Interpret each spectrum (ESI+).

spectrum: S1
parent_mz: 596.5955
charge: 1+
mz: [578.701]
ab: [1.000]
Ion formula C38H78NO3+; adduct and structure open. This scan alone may not settle the call. Some main peaks are unassigned, so the spectrum may be mixed. RT = 62.2 min

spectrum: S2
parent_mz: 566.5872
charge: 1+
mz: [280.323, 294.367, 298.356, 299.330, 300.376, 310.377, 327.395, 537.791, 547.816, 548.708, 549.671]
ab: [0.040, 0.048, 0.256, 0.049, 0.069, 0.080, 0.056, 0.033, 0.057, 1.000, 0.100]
Ion formula C37H76NO2+; adduct and structure open. This scan alone may not settle the call. Some main peaks are unassigned, so the spectrum may be mixed. RT = 62.5 min

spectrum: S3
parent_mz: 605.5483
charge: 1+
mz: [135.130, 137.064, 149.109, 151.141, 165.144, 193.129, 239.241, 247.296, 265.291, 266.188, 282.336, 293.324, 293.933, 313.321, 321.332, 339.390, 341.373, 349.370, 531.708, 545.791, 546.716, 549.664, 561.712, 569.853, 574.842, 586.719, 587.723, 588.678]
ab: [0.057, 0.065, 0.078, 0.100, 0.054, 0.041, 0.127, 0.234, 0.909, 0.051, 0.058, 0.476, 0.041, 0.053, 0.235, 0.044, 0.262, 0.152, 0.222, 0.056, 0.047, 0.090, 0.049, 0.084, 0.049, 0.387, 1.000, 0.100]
Ion formula C39H73O4+; adduct and structure open. This scan alone may not settle the call. RT = 63.1 min

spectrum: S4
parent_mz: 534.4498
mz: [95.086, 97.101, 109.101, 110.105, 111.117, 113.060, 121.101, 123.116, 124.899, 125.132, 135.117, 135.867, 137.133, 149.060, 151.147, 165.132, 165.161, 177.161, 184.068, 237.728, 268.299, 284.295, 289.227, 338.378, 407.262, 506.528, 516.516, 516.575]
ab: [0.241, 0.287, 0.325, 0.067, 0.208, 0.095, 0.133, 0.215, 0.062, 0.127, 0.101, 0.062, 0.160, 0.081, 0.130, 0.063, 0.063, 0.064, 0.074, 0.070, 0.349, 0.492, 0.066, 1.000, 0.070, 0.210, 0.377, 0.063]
Ion formula probably C33H60NO4+. RT = 62.8 min.
Fragment ions: 338.378 = C23H48N+ (C10H12O4 lost); 284.295 = C18H38NO+; 268.299 = C18H38N+; 151.147 = C11H19+; 149.060 = C9H9O2+; 137.133 = C10H17+; 135.117 = C10H15+; 125.132 = C9H17+; 123.116 = C9H15+; 121.101 = C9H13+; 113.060 = C6H9O2+; 111.117 = C8H15+; 109.101 = C8H13+; 97.101 = C7H13+; 95.086 = C7H11+

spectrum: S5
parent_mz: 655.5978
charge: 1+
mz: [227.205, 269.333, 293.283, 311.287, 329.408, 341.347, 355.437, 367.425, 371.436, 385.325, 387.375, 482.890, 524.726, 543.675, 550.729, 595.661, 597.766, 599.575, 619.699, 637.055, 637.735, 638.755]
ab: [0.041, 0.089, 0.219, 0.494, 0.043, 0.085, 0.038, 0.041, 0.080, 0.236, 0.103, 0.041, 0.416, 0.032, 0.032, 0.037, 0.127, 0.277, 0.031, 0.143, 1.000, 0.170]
Ion formula probably C42H80NaO3+. Another ion of the same compound would help confirm this. Some main peaks are unassigned, so the spectrum may be mixed. RT = 63.2 min

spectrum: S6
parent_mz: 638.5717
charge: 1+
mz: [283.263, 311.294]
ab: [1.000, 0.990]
Ion C39H76NO5+, likely [M+NH4]+ of C39H72O5; structure open. Class: Glycerolipids. RT = 62.0 min.
Fragment ions: 311.294 = C20H39O2+; 283.263 = C18H35O2+

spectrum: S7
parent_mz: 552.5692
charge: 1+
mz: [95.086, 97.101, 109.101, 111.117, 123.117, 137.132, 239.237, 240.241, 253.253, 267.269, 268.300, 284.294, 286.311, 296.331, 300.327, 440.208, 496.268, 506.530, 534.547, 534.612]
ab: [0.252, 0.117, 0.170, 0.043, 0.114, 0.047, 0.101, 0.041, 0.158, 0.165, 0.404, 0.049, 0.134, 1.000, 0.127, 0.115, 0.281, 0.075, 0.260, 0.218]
Ion C36H74NO2+, likely [M+H]+ of C36H73NO2; structure open. RT = 62.3 min.
Fragment ions: 506.530 = C34H68NO+ (C2H6O lost); 300.327 = C19H42NO+; 296.331 = C20H42N+; 286.311 = C18H40NO+; 284.294 = C18H38NO+; 268.300 = C18H38N+; 267.269 = C18H35O+; 253.253 = C17H33O+; 239.237 = C16H31O+; 137.132 = C10H17+; 123.117 = C9H15+; 111.117 = C8H15+; 109.101 = C8H13+; 97.101 = C7H13+; 95.086 = C7H11+
Candidates for C36H73NO2 [M+H]+, with the chance of each: N-(1-hydroxyoctadecan-2-yl)octadecanamide, CCCCCCCCCCCCCCCCCC(=O)NC(CO)CCCCCCCCCCCCCCCC 6%; N-hydroxy-N-octadecyloctadecanamide, CCCCCCCCCCCCCCCCCCN(O)C(=O)CCCCCCCCCCCCCCCCC 5%; something else 89%

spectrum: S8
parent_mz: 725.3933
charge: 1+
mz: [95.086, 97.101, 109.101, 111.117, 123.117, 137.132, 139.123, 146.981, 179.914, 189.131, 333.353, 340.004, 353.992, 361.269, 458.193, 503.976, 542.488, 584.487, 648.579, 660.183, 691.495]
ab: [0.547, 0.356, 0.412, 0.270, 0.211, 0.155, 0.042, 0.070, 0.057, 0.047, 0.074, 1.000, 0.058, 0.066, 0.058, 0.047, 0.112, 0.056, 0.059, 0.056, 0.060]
Low-mass fragments fit 111.117 C8H15+, 97.101 C7H13+. No confident formula. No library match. RT = 62.7 min

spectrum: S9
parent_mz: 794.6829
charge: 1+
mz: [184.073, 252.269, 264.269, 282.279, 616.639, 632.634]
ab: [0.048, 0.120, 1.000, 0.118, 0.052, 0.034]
Ion C48H92NO7+, likely [M+H-H2O]+ of C48H93NO8; structure open. Class: Sphingolipids. This scan alone may not settle the call. RT = 63.1 min.
Fragment ions: 616.639 = C42H82NO+ (C6H10O6 lost); 282.279 = C18H36NO+; 264.269 = C18H34N+; 252.269 = C17H34N+

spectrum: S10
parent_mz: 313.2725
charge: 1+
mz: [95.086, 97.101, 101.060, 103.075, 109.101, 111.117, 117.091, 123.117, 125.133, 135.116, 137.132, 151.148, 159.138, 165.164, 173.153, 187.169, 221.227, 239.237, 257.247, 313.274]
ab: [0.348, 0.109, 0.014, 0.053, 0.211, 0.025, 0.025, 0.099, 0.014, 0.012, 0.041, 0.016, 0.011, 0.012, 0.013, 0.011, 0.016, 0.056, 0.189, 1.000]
Probably MG 16:0, C19H38O4, as [M+H-H2O]+. RT = 63.1 min.
Fragment ions: 313.274 = C19H37O3+ precursor; 257.247 = C16H33O2+ (C3H4O lost); 239.237 = C16H31O+ (C3H6O2 lost); 221.227 = C16H29+ (C3H8O3 lost); 151.148 = C11H19+ (C8H18O3 lost); 137.132 = C10H17+ (C9H20O3 lost); 123.117 = C9H15+ (C10H22O3 lost); 117.091 = C6H13O2+ (C13H24O lost); 111.117 = C8H15+; 109.101 = C8H13+; 103.075 = C5H11O2+; 101.060 = C5H9O2+; 97.101 = C7H13+; 95.086 = C7H11+

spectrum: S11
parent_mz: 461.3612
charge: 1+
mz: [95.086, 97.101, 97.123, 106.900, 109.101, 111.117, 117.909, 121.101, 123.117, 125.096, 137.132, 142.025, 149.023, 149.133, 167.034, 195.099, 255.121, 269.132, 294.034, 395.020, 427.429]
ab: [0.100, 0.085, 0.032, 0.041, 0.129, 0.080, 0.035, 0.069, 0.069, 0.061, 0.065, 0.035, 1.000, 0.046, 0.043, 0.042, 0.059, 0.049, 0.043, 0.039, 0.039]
Ion C29H49O4+, likely [M+H]+ of C29H48O4; structure open. Class: Benzene and substituted derivatives. RT = 63.0 min.
Fragment ions: 167.034 = C8H7O4+; 149.133 = C11H17+; 149.023 = C8H5O3+; 137.132 = C10H17+; 125.096 = C8H13O+; 123.117 = C9H15+; 121.101 = C9H13+; 111.117 = C8H15+; 109.101 = C8H13+; 97.101 = C7H13+; 95.086 = C7H11+
Candidates for C29H48O4 [M+H]+, with the chance of each: 1-O-decyl 2-O-undecyl benzene-1,2-dicarboxylate, CCCCCCCCCCCOC(=O)c1ccccc1C(=O)OCCCCCCCCCC 19%; 2-henicosoxycarbonylbenzoic acid, CCCCCCCCCCCCCCCCCCCCCOC(=O)c1ccccc1C(=O)O 7%; 1-O-decyl 2-O-(9-methyldecyl) benzene-1,2-dicarboxylate, CCCCCCCCCCOC(=O)c1ccccc1C(=O)OCCCCCCCCC(C)C 3%; something else 71%

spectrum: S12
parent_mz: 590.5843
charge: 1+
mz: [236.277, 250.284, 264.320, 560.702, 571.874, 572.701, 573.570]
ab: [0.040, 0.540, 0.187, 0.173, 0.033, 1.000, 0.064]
Ion formula C39H76NO2+; adduct and structure open. This scan alone may not settle the call. Some main peaks are unassigned, so the spectrum may be mixed. RT = 62.6 min

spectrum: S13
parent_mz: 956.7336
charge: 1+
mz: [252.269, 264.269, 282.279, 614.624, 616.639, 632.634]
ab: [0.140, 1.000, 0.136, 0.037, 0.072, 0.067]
Tentatively the lipid Hex2Cer 42:1;O2 (C54H103NO13, [M+H-H2O]+). This scan alone may not settle the call. RT = 62.2 min.
Fragment ions: 632.634 = C42H82NO2+; 616.639 = C42H82NO+; 282.279 = C18H36NO+; 264.269 = C18H34N+; 252.269 = C17H34N+

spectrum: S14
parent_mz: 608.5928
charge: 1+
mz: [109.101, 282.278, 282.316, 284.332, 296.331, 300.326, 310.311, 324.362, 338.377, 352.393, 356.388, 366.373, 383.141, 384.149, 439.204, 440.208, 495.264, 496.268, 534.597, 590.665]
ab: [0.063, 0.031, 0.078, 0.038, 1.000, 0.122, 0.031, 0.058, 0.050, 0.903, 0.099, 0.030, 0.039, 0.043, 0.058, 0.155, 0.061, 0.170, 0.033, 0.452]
Ion C39H78NO3+, likely [M+H]+ of C39H77NO3; structure open. RT = 62.7 min.
Fragment ions: 356.388 = C23H50NO+; 352.393 = C24H50N+; 338.377 = C23H48N+; 324.362 = C22H46N+; 300.326 = C19H42NO+; 296.331 = C20H42N+; 282.316 = C19H40N+; 109.101 = C8H13+

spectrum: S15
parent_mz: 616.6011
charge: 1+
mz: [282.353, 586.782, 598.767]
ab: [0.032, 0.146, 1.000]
Ion formula C41H78NO2+; adduct and structure open. This scan alone may not settle the call. Some main peaks are unassigned, so the spectrum may be mixed. RT = 62.5 min

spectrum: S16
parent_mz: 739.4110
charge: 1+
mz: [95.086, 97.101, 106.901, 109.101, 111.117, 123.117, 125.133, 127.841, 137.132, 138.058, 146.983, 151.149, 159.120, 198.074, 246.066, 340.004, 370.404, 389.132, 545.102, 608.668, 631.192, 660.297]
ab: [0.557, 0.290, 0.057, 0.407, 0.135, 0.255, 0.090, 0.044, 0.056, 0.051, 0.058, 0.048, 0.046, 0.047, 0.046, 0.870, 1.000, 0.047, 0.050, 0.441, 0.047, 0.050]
Low-mass fragments fit 125.133 C9H17+, 111.117 C8H15+, 97.101 C7H13+. No confident formula. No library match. RT = 63.0 min

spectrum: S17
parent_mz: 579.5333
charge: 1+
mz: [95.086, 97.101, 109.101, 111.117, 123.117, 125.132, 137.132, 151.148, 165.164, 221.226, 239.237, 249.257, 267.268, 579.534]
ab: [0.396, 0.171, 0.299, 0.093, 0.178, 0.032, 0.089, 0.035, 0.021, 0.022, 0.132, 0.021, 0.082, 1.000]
Ion formula probably C37H71O4+. RT = 63.0 min.
Fragment ions: 579.534 = C37H71O4+ precursor; 267.268 = C18H35O+; 249.257 = C18H33+; 239.237 = C16H31O+; 221.226 = C16H29+; 165.164 = C12H21+; 151.148 = C11H19+; 137.132 = C10H17+; 125.132 = C9H17+; 123.117 = C9H15+; 111.117 = C8H15+; 109.101 = C8H13+; 97.101 = C7H13+; 95.086 = C7H11+

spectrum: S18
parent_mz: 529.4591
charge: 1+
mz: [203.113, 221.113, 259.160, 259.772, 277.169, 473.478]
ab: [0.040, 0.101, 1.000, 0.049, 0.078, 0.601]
Ion formula C35H61O3+; adduct and structure open. This scan alone may not settle the call. Some main peaks are unassigned, so the spectrum may be mixed. RT = 62.8 min

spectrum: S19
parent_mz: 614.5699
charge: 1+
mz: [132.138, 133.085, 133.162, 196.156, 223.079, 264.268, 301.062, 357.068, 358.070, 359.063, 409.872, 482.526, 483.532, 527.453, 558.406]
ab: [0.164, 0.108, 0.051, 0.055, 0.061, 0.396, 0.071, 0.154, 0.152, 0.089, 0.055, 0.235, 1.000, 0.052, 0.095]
Ion formula probably C37H76NO5+. This scan alone may not settle the call. RT = 62.9 min

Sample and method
Sample origin: Homo sapiens
Instrument: LTQ Orbitrap Velos
This injection: treatment: mock infection (control); time: 48 h; method: lipidomics LC-MS/MS, HSST3 column, positive mode; material: primary lung fibroblasts
Title: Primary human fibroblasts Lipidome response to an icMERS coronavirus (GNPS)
